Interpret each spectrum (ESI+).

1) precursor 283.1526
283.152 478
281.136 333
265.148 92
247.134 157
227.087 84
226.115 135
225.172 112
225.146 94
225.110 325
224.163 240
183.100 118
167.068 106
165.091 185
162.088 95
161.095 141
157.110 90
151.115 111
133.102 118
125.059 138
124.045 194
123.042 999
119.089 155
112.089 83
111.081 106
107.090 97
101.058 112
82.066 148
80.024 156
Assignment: Best ion formula, uncertain: C15H23O5+. A better scan would help confirm this. Much of the strong signal is not assigned to this ion. Observed at 2.9 min.

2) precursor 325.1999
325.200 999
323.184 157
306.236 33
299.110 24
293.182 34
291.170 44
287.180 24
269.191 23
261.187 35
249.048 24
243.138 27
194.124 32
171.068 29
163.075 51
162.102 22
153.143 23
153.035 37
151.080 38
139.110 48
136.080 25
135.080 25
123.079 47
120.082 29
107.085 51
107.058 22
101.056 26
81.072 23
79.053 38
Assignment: Low-mass fragments fit 120.082 C8H10N+. Commonly read as 120.082 (phenylalanine immonium), though other structures fit. Observed at 3.1 min.

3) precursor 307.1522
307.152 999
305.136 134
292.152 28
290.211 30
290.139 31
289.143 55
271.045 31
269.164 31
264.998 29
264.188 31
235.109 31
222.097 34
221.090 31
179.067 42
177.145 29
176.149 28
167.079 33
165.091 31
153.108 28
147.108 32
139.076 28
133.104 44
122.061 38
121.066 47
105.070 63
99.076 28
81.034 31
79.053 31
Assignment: Best ion formula, uncertain: C15H24NaO5+. Observed at 3.1 min.

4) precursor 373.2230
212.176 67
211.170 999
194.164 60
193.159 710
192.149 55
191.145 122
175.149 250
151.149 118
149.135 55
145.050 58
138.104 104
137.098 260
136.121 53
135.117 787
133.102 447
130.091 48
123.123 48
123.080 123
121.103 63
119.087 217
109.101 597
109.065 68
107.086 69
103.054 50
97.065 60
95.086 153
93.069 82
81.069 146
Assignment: Likely formula C19H32O7 ([M+H]+, ion C19H33O7+). Class: Fatty Acyls. (p = 0.95). Observed at 3.0 min.
Assigned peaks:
- 81.069 C6H9+
- 93.069 C7H9+
- 95.086 C7H11+
- 97.065 C6H9O+
- 103.054 C8H7+
- 107.086 C8H11+
- 109.065 C7H9O+
- 109.101 C8H13+
- 119.087 C9H11+
- 133.102 C10H13+
- 135.117 C10H15+
- 137.098 C9H13O+
- 145.050 C6H9O4+
- 151.149 C11H19+
- 175.149 C13H19+
- 191.145 C13H19O+
- 193.159 C13H21O+
- 211.170 C13H23O2+
Candidates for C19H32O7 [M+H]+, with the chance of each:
- CC1=CC(=O)CC(C)(C)C1CCC(C)OC1OC(CO)C(O)C(O)C1O, p=0.12
- not listed, p=0.88

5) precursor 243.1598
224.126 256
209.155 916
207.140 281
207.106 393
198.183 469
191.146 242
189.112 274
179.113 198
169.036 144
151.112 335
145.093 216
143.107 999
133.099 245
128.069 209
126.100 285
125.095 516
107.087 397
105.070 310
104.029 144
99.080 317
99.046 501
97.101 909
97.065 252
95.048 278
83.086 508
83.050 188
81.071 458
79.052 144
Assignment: Best ion formula, uncertain: C13H23O4+. Observed at 2.9 min.

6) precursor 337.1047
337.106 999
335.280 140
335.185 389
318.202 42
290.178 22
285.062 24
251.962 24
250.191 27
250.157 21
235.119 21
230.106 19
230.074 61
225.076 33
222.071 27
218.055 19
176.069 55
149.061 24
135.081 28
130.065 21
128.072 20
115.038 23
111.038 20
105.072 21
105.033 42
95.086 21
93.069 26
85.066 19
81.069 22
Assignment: Best ion formula, uncertain: C18H18NaO5+. A better scan would help confirm this. Observed at 3.2 min.

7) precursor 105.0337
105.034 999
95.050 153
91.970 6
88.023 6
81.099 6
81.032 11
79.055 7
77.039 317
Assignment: Composition C7H5O+; not identified further. A better scan would help confirm this. (p = 0.94). Observed at 3.2 min.
Assigned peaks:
- 77.039 C6H5+
- 105.034 precursor
Candidates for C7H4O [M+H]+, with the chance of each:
- bicyclo[3.1.0]hexa-1,3,5-triene-2-carbaldehyde, O=Cc1ccc2cc1-2, p=0.06
- bicyclo[2.2.1]hepta-1(6),3,5-trien-2-one, O=C1C=C2C=C=C1C2, p=0.04
- hept-1-en-3,5-diyn-1-one, CC#CC#CC=C=O, p=0.03
- not listed, p=0.87

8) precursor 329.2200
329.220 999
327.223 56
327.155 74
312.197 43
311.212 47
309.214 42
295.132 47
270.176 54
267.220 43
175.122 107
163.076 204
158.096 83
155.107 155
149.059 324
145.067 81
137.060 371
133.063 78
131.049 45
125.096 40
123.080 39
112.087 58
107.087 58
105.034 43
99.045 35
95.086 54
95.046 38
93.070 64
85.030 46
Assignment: Likely formula C15H28N4O4 ([M+H]+, ion C15H29N4O4+). (p = 0.84). Observed at 2.9 min.
Assigned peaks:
- 93.070 C7H9+
- 95.086 C7H11+
- 99.045 C5H7O2+
- 105.034 C7H5O+
- 112.087 C5H10N3+
- 123.080 C6H9N3+•
- 125.096 C8H13O+
- 131.049 C9H7O+
- 133.063 C7H7N3+•
- 137.060 C8H9O2+
- 149.059 C9H9O2+
- 155.107 C9H15O2+
- 158.096 C11H12N+
- 163.076 C10H11O2+
- 267.220 C14H27N4O+
- 329.220 precursor

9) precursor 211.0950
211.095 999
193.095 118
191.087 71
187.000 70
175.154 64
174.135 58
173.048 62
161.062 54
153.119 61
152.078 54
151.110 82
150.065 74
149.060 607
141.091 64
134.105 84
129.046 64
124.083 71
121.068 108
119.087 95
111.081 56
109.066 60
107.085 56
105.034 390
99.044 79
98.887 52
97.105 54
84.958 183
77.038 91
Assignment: Best ion formula, uncertain: C9H16NaO4+. A better scan would help confirm this. Observed at 3.0 min.

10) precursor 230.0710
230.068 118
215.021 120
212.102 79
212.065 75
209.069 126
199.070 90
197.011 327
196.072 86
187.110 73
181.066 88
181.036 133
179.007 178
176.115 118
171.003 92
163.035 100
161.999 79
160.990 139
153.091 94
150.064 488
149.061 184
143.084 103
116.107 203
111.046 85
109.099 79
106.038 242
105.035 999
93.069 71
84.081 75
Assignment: Low-mass fragments fit 84.081 C5H10N+. Observed at 3.2 min.

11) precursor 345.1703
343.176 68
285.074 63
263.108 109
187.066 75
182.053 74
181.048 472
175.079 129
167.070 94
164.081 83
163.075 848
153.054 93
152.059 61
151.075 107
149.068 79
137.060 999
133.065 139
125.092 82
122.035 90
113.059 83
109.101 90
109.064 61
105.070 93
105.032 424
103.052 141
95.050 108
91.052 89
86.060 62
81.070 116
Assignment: Likely formula C20H24O5 ([M+H]+, ion C20H25O5+). (p = 0.84). Observed at 2.9 min.
Assigned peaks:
- 81.070 C6H9+
- 95.050 C6H7O+
- 105.070 C8H9+
- 109.101 C8H13+
- 113.059 C6H9O2+
- 133.065 C9H9O+
- 137.060 C8H9O2+
- 153.054 C8H9O3+
- 163.075 C10H11O2+
- 167.070 C9H11O3+
- 263.108 C18H15O2+
Candidates, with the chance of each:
- 3,4-Divanillyltetrahydrofuran, COc1cc(CC2COCC2Cc2ccc(O)c(OC)c2)ccc1O as [M+H]+, p=0.07
- Secoisolariciresinol, COc1cc(CC(CO)C(CO)Cc2ccc(O)c(OC)c2)ccc1O as [M+H-H2O]+, p=0.05
- not listed, p=0.88

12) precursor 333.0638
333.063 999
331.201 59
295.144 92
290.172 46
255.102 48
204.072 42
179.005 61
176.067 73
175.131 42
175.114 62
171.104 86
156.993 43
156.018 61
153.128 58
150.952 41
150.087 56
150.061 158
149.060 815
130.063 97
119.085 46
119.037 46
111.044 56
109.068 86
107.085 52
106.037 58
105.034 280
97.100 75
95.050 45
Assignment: Tentatively Sulfadimethoxine, COc1cc(NS(=O)(=O)c2ccc(N)cc2)nc(OC)n1 (C12H14N4O4S, [M+Na]+). This ion alone may not settle the call. (p = 0.68). Observed at 3.2 min.
Assigned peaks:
- 95.050 C6H7O+
- 105.034 C7H5O+
- 107.085 C8H11+
- 111.044 C6H7O2+
- 119.085 C9H11+
- 130.063 C7H9NNa+
- 149.060 C9H9O2+
- 156.993 C4H6NaO3S+
- 176.067 C5H10N3O4+
- 333.063 precursor

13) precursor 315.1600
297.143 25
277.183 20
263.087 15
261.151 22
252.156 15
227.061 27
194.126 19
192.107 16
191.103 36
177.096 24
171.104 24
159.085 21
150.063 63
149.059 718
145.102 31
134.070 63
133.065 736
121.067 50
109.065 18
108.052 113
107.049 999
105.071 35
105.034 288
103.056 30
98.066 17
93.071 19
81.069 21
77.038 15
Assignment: [M+H]+ of C19H22O4; probably Platyphyllonol, O=C(CCc1ccc(O)cc1)CC(O)CCc1ccc(O)cc1 or a near isomer. (p = 0.83). Observed at 3.0 min.
Assigned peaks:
- 105.034 C7H5O+
- 107.049 C7H7O+
- 133.065 C9H9O+
- 149.059 C9H9O2+
Candidates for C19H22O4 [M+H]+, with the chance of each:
- Platyphyllonol, O=C(CCc1ccc(O)cc1)CC(O)CCc1ccc(O)cc1, p=0.36
- not listed, p=0.64

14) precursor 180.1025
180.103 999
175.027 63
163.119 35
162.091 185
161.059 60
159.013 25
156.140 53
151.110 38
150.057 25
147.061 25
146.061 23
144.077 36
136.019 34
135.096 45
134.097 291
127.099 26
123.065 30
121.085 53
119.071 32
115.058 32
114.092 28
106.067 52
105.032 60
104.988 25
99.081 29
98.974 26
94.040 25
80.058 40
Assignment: Likely formula C10H13NO2 ([M+H]+, ion C10H14NO2+). Observed at 3.2 min.

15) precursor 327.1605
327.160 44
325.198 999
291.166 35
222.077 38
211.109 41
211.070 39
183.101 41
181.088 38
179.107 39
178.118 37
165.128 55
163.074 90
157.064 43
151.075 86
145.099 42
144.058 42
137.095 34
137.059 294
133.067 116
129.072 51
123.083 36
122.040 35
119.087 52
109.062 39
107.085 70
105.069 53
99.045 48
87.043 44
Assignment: Likely formula C20H22O4 ([M+H]+, ion C20H23O4+). Much of the strong signal is not assigned to this ion. Observed at 3.1 min.

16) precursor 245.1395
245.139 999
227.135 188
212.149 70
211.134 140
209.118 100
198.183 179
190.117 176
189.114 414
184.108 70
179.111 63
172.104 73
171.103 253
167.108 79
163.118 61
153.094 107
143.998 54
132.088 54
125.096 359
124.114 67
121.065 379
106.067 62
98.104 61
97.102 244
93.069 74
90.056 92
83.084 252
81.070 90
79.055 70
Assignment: Composition C12H21O5+; not identified further. A better scan would help confirm this. Observed at 3.0 min.

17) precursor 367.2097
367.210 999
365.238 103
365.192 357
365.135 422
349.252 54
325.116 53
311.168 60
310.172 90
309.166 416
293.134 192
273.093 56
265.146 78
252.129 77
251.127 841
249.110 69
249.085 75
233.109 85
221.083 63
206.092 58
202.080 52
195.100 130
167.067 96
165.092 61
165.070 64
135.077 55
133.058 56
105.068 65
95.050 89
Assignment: Best ion formula, uncertain: C18H32NaO6+. (p = 0.83). Observed at 3.1 min.
Assigned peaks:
- 95.050 C6H7O+
- 165.070 C13H9+
- 165.092 C10H13O2+
- 167.067 C7H12NaO3+
- 195.100 C9H16NaO3+
- 249.110 C12H18NaO4+
- 251.127 C12H20NaO4+
- 309.166 C15H26NaO5+
- 367.210 precursor

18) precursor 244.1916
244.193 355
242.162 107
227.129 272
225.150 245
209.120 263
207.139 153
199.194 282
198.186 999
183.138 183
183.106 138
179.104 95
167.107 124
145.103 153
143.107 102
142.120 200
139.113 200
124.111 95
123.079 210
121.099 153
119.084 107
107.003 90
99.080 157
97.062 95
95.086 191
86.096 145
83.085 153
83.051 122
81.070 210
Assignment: Composition C13H26NO3+; not identified further. Observed at 3.0 min.

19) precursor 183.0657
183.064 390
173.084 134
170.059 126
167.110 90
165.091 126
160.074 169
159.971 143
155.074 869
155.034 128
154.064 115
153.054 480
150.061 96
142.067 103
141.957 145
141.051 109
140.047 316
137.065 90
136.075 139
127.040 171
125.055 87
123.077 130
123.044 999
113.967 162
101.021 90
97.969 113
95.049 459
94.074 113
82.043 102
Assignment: [M+H]+ of C9H10O4; a weak lead is Syringaldehyde, COc1cc(C=O)cc(OC)c1O or something close to it. Observed at 2.9 min.

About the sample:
Organism: Homo sapiens
Mass spectrometer: maXis
Sample metadata: extract: 90% EtOH; material: stool; clinical group: born by C-section; treatment: antibiotic use within <1 week
Study: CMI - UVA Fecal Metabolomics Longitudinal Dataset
